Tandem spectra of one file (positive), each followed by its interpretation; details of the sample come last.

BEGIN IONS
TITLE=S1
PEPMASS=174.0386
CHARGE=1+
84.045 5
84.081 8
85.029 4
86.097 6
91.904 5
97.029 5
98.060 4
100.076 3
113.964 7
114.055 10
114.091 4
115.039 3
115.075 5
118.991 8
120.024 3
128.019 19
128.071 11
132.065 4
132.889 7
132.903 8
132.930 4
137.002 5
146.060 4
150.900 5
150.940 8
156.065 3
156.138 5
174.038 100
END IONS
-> Ion formula C5H5N5NaO+; adduct and structure open. This ion alone may not settle the call. Retention 0.8 min.

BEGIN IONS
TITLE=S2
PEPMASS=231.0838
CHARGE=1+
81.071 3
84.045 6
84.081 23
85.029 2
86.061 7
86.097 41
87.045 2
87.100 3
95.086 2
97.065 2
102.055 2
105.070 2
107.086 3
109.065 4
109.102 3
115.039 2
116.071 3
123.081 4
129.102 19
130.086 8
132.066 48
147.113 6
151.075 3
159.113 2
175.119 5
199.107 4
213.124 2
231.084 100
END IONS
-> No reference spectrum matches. No confident formula. Low-mass fragments fit 107.086 C8H11+, 105.070 C8H9+. Retention 0.9 min.

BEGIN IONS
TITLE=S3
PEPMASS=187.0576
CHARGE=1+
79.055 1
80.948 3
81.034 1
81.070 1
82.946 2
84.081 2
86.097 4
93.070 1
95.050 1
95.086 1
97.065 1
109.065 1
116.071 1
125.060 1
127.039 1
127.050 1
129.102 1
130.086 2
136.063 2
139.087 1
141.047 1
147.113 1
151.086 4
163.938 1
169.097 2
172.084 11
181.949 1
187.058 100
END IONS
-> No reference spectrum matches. No confident formula. Low-mass fragments fit 127.050 C5H7N2O2+. Retention 0.8 min.

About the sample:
Source given for the study: environmental samples
Acquired on: Q Exactive
Method: IODA acquisition, positive mode
Material: seawater dissolved organic matter
Study: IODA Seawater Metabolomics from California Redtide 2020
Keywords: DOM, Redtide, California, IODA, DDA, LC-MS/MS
